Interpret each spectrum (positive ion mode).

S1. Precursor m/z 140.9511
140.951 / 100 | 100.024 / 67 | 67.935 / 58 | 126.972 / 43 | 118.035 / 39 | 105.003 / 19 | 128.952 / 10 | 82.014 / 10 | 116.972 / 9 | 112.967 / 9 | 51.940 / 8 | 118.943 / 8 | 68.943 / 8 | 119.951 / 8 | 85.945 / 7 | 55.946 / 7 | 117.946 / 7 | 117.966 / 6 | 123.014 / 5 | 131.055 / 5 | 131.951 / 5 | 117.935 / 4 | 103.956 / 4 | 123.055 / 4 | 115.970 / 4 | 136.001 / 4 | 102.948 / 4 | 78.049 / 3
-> Likely inorganic or metal-containing ion. It comes off at 1.2 min.

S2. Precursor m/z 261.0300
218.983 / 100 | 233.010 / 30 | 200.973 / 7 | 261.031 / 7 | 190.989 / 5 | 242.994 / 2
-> Likely inorganic or metal-containing ion. It comes off at 1.2 min.

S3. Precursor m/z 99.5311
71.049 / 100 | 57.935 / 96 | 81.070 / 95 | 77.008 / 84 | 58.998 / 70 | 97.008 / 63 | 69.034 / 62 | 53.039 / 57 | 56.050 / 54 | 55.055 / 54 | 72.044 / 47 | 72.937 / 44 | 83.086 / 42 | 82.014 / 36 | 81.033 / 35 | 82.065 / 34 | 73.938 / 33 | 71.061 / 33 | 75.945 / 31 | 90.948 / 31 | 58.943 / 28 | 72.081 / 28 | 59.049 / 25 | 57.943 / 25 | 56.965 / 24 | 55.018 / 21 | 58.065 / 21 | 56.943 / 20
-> Formula: undetermined. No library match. It comes off at 1.1 min.

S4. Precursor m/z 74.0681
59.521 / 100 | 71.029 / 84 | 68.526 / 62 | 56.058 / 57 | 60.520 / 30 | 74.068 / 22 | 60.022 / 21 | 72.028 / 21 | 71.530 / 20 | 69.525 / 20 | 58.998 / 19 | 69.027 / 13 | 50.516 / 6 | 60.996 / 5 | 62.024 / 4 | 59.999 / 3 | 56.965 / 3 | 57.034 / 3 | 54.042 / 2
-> Composition C4H9O+; not identified further. The selected precursor is its M+1 isotope peak. It comes off at 1.2 min.

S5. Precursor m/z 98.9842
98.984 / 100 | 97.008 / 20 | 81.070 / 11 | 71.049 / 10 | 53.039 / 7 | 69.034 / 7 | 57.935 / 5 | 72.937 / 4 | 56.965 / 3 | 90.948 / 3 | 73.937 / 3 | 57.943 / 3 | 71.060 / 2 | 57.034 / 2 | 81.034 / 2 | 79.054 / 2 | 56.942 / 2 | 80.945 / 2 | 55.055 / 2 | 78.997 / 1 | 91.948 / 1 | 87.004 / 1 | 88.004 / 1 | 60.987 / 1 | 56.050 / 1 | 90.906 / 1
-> Formula: undetermined. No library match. It comes off at 1.1 min.

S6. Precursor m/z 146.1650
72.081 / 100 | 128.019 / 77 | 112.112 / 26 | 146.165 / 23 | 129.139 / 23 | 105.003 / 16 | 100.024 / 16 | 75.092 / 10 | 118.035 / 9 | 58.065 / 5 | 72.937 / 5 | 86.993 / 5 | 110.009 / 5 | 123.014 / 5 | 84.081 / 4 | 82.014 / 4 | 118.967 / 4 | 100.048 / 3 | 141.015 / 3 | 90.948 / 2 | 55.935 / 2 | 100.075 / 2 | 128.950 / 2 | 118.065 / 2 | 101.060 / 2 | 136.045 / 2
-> C7H19N3, seen as [M+H]+; assigned to spermidine, NCCCCNCCCN. It comes off at 1.2 min.

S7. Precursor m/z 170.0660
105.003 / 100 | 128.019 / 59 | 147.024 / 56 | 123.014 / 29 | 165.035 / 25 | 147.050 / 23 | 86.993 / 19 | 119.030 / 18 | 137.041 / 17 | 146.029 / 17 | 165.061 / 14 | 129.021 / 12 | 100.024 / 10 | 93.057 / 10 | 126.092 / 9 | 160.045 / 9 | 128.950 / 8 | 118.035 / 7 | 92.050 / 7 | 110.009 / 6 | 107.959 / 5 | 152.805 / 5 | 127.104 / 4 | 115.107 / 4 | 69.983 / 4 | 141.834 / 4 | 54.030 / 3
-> Reads as magnesium adduct ion (MgC6H12NO3+). This scan alone may not settle the call. It comes off at 1.2 min.

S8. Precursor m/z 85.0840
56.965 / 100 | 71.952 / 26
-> Tentative composition C5H10N+. The selected precursor is its M+1 isotope peak. It comes off at 1.2 min.

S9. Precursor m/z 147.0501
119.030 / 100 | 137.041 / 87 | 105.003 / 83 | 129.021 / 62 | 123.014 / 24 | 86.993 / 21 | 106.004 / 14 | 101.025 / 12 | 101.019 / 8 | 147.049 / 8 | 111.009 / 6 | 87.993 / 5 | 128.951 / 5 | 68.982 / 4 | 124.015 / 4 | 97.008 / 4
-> Reads as magnesium adduct ion (MgC4H11O4+). It comes off at 1.2 min.

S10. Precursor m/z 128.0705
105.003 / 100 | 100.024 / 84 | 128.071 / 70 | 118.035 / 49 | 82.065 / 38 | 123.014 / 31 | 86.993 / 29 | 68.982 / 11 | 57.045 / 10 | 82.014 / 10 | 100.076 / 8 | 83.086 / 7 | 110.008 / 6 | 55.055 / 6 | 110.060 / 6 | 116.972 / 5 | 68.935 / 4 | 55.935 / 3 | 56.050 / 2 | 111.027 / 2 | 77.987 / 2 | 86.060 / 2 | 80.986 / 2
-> Tentative composition C6H10NO2+. Much of the strong signal is not assigned to this ion. It comes off at 1.1 min.

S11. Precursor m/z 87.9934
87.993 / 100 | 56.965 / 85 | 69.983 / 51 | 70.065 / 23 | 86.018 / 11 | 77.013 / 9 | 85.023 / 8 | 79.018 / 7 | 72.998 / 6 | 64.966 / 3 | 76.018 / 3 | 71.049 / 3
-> Likely inorganic or metal-containing ion. This scan alone may not settle the call. It comes off at 1.2 min.

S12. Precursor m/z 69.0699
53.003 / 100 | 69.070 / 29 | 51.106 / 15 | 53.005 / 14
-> Composition C5H9+; not identified further. This ion alone may not settle the call. It comes off at 1.1 min.

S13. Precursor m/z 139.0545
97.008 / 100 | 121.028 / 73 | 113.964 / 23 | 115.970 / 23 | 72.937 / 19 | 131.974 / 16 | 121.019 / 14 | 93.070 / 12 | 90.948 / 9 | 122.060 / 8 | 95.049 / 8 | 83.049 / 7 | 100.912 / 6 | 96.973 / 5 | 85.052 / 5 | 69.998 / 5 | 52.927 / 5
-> Reads as calcium adduct ion (CaC5H11N2+). It comes off at 1.2 min.

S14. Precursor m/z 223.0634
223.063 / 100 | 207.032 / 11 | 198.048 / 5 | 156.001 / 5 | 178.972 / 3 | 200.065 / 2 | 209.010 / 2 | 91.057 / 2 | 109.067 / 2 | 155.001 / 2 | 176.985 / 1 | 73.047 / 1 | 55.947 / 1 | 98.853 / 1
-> Likely siloxane background ion. It comes off at 1.2 min.

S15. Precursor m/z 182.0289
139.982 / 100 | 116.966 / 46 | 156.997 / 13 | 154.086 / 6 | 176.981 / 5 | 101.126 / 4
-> Likely inorganic or metal-containing ion. It comes off at 1.1 min.

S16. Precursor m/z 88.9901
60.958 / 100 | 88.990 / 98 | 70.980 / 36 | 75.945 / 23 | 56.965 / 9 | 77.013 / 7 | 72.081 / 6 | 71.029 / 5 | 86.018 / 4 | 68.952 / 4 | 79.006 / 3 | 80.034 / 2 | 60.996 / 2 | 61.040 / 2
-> Likely inorganic or metal-containing ion. It comes off at 1.2 min.

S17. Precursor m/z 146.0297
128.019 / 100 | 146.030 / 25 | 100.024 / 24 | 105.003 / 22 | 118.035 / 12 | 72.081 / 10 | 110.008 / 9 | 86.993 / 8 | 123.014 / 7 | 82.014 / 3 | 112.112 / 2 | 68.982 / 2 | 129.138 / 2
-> Reads as magnesium adduct ion (MgC3H8NO4+). It comes off at 1.2 min.

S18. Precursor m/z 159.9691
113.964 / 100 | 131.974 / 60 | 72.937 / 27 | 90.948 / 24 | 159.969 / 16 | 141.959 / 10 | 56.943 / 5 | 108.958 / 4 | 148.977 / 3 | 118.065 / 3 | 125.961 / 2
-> Likely inorganic or metal-containing ion. It comes off at 1.1 min.

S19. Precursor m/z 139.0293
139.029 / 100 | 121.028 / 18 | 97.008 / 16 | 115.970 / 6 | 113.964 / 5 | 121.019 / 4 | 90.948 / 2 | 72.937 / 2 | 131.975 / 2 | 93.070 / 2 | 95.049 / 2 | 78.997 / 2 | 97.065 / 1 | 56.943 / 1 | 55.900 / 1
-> Precursor loses H2O to 121.019. Formula: undetermined. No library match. It comes off at 1.2 min.

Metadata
Organism or sample type: Homo sapiens
Sample: treatment: omnivore diet; extract: wet; material: stool; method: LC-MS/MS positive, data-dependent MS2 setting IE1
Title: Metabolomic Profiling of Biological Reference Materials using a Multi-Platform High Resolution Mass Spectrometric Approach
Keywords: Metabolomics, Biofluid
